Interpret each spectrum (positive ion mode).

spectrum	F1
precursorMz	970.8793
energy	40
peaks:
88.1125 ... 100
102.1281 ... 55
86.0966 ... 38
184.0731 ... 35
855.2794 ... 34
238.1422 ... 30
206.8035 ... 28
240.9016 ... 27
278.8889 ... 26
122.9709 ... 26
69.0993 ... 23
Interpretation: Low-mass fragments fit 102.1281 C6H16N+, 88.1125 C5H14N+, 86.0966 C5H12N+. No formula scored well. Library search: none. Elutes at 984 s.

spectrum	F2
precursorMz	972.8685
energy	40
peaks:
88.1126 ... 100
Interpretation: Best ion formula, uncertain: C62H116NO6+. The selected precursor is its M+2 isotope peak. Estimated probability 0.71. The spectrum may be mixed. Elutes at 984 s.

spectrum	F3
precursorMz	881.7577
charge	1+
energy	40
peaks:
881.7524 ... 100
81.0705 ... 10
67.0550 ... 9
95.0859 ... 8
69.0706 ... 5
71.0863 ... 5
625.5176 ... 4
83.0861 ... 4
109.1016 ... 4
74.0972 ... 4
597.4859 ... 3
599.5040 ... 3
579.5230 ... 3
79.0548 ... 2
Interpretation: Low-mass fragments fit 109.1016 C8H13+, 95.0859 C7H11+, 83.0861 C6H11+, 81.0705 C6H9+, 79.0548 C6H7+, 74.0972 C4H12N+, 71.0863 C5H11+, 69.0706 C5H9+, 67.0550 C5H7+. No formula scored well. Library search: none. Elutes at 984 s.

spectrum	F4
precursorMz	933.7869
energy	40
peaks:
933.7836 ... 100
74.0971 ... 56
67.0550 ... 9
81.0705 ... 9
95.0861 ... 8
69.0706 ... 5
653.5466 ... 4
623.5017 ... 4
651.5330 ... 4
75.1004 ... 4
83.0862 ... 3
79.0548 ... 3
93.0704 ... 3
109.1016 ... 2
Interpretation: Low-mass fragments fit 95.0861 C7H11+, 93.0704 C7H9+, 83.0862 C6H11+, 81.0705 C6H9+, 79.0548 C6H7+, 74.0971 C4H12N+, 69.0706 C5H9+, 67.0550 C5H7+. No formula scored well. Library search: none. The spectrum may be mixed. Elutes at 984 s.

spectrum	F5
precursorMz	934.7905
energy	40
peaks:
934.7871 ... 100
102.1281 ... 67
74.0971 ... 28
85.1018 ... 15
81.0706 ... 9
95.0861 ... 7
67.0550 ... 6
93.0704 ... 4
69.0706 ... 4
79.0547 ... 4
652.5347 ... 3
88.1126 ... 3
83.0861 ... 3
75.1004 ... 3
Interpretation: Best ion formula, uncertain: C59H106NaO6+. The selected precursor is its M+1 isotope peak. The spectrum may be mixed. Elutes at 984 s.

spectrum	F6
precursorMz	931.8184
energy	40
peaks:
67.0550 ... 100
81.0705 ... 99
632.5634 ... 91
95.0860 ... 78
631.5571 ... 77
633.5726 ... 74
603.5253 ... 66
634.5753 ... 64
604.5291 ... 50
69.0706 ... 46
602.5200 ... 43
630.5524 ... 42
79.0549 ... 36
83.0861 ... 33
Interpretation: Low-mass fragments fit 95.0860 C7H11+, 83.0861 C6H11+, 81.0705 C6H9+, 79.0549 C6H7+, 69.0706 C5H9+, 67.0550 C5H7+. No formula scored well. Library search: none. The spectrum may be mixed. Elutes at 985 s.

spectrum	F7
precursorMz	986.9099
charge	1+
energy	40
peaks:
102.1281 ... 100
85.1018 ... 21 [C6H13+]
74.0972 ... 2
Interpretation: Best ion formula, uncertain: C63H120NO6+. Class: Glycerolipids. Estimated probability 0.88. Elutes at 985 s.

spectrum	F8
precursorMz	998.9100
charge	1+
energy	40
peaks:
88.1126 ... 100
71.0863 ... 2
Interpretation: Best ion formula, uncertain: C64H120NO6+. Estimated probability 0.72. Elutes at 985 s.

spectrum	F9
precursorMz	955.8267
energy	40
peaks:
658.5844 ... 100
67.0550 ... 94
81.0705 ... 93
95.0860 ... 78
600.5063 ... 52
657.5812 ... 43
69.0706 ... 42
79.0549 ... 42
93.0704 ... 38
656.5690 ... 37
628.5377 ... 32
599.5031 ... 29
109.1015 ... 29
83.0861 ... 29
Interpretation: Low-mass fragments fit 109.1015 C8H13+, 95.0860 C7H11+, 93.0704 C7H9+, 83.0861 C6H11+, 81.0705 C6H9+, 79.0549 C6H7+, 69.0706 C5H9+, 67.0550 C5H7+. No formula scored well. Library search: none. The spectrum may be mixed. Elutes at 985 s.

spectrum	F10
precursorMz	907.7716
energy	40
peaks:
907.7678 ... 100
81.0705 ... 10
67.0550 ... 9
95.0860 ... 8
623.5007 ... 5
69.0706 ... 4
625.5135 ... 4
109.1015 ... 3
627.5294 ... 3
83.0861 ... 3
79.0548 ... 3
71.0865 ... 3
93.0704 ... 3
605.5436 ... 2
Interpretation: Low-mass fragments fit 109.1015 C8H13+, 95.0860 C7H11+, 93.0704 C7H9+, 83.0861 C6H11+, 81.0705 C6H9+, 79.0548 C6H7+, 71.0865 C5H11+, 69.0706 C5H9+, 67.0550 C5H7+. No formula scored well. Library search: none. Elutes at 985 s.

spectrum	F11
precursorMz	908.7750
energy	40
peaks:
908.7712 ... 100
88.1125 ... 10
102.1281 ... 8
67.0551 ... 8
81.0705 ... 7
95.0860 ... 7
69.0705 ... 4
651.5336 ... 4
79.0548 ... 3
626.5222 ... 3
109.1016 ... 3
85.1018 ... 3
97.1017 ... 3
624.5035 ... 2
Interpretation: Ion formula C57H104NaO6+; adduct and structure open. Class: Glycerolipids. The selected precursor is its M+1 isotope peak. Estimated probability 0.96. Elutes at 986 s.

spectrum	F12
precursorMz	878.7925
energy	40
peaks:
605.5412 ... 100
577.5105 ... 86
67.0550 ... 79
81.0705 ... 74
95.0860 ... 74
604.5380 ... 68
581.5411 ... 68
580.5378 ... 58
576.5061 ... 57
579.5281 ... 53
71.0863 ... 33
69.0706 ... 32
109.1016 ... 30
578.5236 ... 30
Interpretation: Low-mass fragments fit 109.1016 C8H13+, 95.0860 C7H11+, 81.0705 C6H9+, 71.0863 C5H11+, 69.0706 C5H9+, 67.0550 C5H7+. No formula scored well. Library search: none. The spectrum may be mixed. Elutes at 986 s.

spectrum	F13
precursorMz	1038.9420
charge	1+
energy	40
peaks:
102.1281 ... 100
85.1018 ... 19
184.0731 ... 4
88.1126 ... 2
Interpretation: Low-mass fragments fit 102.1281 C6H16N+, 85.1018 C6H13+. No formula scored well. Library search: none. Elutes at 986 s.

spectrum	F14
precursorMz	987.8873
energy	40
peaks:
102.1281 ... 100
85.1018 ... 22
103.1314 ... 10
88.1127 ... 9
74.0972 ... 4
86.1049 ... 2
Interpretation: Low-mass fragments fit 102.1281 C6H16N+, 88.1127 C5H14N+, 85.1018 C6H13+. No formula scored well. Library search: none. The spectrum may be mixed. Elutes at 986 s.

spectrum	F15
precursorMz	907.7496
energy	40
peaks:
81.0705 ... 100 [C6H9+]
67.0550 ... 92 [C5H7+]
95.0861 ... 88 [C7H11+]
83.0862 ... 49 [C6H11+]
625.5165 ... 49 [C36H74KO5+]
623.5023 ... 48 [C36H72KO5+]
109.1016 ... 37 [C8H13+]
107.0860 ... 37 [C8H11+]
69.0706 ... 35 [C5H9+]
71.0862 ... 35 [C5H11+]
74.0973 ... 30
627.5338 ... 28 [C41H71O4+]
79.0547 ... 26 [C6H7+]
605.5426 ... 23 [C41H74K+]
Interpretation: Best ion formula, uncertain: C57H104KO5+. The spectrum may be mixed. Elutes at 986 s.

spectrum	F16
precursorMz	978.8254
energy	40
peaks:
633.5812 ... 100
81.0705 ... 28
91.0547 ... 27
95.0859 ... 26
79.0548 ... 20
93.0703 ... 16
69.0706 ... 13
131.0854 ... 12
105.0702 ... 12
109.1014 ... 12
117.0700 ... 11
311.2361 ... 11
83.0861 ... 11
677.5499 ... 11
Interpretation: Low-mass fragments fit 131.0854 C10H11+, 117.0700 C9H9+, 109.1014 C8H13+, 105.0702 C8H9+, 95.0859 C7H11+, 93.0703 C7H9+, 91.0547 C7H7+, 83.0861 C6H11+, 81.0705 C6H9+, 79.0548 C6H7+, 69.0706 C5H9+. No formula scored well. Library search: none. The spectrum may be mixed. Elutes at 988 s.

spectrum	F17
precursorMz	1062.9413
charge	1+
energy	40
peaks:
102.1281 ... 100
85.1017 ... 19 [C6H13+]
88.1127 ... 7
74.0970 ... 3
Interpretation: Best ion formula, uncertain: C69H124NO6+. Estimated probability 0.79. Elutes at 988 s.

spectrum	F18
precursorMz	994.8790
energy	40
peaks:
102.1282 ... 100
88.1125 ... 94
81.0704 ... 64 [C6H9+]
91.0546 ... 55 [C7H7+]
79.0548 ... 48 [C6H7+]
95.0860 ... 36 [C7H11+]
93.0703 ... 32 [C7H9+]
651.5222 ... 31 [C42H69NO4+•]
696.6058 ... 28 [C46H80O4+•]
105.0700 ... 27 [C8H9+]
759.0485 ... 25
866.8536 ... 25
650.5212 ... 23
69.0705 ... 23 [C5H9+]
Interpretation: Best ion formula, uncertain: C64H116NO6+. Estimated probability 0.73. Elutes at 988 s.

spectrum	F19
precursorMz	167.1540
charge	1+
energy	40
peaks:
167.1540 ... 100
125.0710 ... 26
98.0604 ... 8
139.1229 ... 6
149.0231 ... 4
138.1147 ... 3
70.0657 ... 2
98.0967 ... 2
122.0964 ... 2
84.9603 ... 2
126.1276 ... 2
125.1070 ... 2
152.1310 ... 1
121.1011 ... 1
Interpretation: Best ion formula, uncertain: C10H19N2+. Elutes at 988 s.

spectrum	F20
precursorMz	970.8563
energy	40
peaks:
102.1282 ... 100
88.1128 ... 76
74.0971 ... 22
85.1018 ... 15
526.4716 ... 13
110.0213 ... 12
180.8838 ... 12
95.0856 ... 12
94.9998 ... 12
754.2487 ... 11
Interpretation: Low-mass fragments fit 102.1282 C6H16N+, 95.0856 C7H11+, 88.1128 C5H14N+, 85.1018 C6H13+, 74.0971 C4H12N+. No formula scored well. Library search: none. The spectrum may be mixed. Elutes at 988 s.

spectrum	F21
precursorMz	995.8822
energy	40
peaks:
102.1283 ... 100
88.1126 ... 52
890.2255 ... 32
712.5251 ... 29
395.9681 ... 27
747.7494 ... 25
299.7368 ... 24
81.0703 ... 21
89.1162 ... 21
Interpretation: Best ion formula, uncertain: C64H116NO6+. The selected precursor is its M+1 isotope peak. Estimated probability 0.71. Elutes at 988 s.

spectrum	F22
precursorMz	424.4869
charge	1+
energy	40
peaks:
424.4863 ... 100 [C29H62N+ (precursor)]
57.0708 ... 7 [C4H9+]
88.1127 ... 6 [C5H14N+]
228.2682 ... 6 [C15H34N+]
239.1486 ... 5
89.0602 ... 4
71.0862 ... 3 [C5H11+]
133.0863 ... 3
102.1286 ... 2 [C6H16N+]
60.0814 ... 2 [C3H10N+]
132.8231 ... 1
109.1015 ... 1
287.9426 ... 1
282.0334 ... 1
Interpretation: Best ion formula, uncertain: C29H62N+. This scan alone may not settle the call. Estimated probability 0.75. Elutes at 989 s.

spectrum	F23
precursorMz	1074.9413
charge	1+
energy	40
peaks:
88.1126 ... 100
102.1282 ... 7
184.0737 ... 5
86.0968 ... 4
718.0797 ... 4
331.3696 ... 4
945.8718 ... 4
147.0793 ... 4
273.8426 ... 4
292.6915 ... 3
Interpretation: Low-mass fragments fit 102.1282 C6H16N+, 88.1126 C5H14N+. No formula scored well. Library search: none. Elutes at 989 s.

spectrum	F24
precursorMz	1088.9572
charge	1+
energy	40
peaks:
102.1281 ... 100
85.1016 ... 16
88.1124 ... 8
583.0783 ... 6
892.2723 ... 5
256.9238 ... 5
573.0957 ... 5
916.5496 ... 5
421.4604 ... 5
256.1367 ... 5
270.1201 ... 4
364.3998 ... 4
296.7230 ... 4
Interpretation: Low-mass fragments fit 102.1281 C6H16N+, 88.1124 C5H14N+, 85.1016 C6H13+. No formula scored well. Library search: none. Elutes at 989 s.

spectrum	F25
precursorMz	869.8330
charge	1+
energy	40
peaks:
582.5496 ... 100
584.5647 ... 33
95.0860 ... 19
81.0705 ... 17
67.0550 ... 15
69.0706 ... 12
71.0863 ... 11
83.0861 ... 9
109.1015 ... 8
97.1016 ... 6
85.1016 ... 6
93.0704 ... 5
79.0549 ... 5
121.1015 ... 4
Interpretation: Low-mass fragments fit 109.1015 C8H13+, 97.1016 C7H13+, 95.0860 C7H11+, 85.1016 C6H13+, 83.0861 C6H11+, 81.0705 C6H9+, 71.0863 C5H11+, 69.0706 C5H9+, 67.0550 C5H7+. No formula scored well. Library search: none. Elutes at 990 s.

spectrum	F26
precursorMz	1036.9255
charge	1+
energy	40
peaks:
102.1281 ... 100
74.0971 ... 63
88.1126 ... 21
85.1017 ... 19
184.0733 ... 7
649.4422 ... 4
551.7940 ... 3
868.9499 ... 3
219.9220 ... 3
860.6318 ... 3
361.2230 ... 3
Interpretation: Low-mass fragments fit 102.1281 C6H16N+, 88.1126 C5H14N+, 85.1017 C6H13+, 74.0971 C4H12N+. No formula scored well. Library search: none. Elutes at 990 s.

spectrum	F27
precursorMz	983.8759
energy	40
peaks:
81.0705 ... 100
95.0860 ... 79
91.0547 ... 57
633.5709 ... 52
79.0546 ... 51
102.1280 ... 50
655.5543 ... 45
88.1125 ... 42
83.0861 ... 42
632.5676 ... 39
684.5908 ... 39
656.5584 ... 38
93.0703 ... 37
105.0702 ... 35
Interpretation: Best ion formula, uncertain: C63H116NO6+. Class: Glycerolipids. The selected precursor is its M+1 isotope peak. Estimated probability 0.86. Elutes at 990 s.

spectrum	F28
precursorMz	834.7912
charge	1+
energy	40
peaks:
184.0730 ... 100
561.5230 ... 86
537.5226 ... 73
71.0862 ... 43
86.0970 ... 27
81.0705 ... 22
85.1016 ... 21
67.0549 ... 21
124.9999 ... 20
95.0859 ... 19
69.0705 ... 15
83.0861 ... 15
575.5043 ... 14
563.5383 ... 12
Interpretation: Low-mass fragments fit 95.0859 C7H11+, 86.0970 C5H12N+, 85.1016 C6H13+, 83.0861 C6H11+, 81.0705 C6H9+, 71.0862 C5H11+, 69.0705 C5H9+, 67.0549 C5H7+. No formula scored well. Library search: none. Elutes at 991 s.

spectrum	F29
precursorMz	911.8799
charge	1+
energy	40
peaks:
71.0861 ... 100 [C5H11+]
564.5390 ... 91
563.5404 ... 86
95.0860 ... 62 [C7H11+]
81.0703 ... 60 [C6H9+]
88.1127 ... 52 [C5H14N+]
85.1017 ... 50 [C6H13+]
67.0549 ... 48 [C5H7+]
83.0860 ... 48 [C6H11+]
91.0546 ... 48 [C7H7+]
69.0706 ... 48 [C5H9+]
654.5504 ... 46
97.1017 ... 44 [C7H13+]
626.5122 ... 37
Interpretation: Best ion formula, uncertain: C56H115N2O6+. This ion alone may not settle the call. Estimated probability 0.74. Elutes at 991 s.

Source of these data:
Organism: Mus musculus
Instrument: Thermo Q Exactive Plus Orbitrap
Genotype: Fgf21 floxed control (wild type)
Treatment: transverse aortic constriction
Material: heart
Time: 3 days post-surgery
Method: positive ion mode, reversed phase C18
This injection: sample source: Heart
Project: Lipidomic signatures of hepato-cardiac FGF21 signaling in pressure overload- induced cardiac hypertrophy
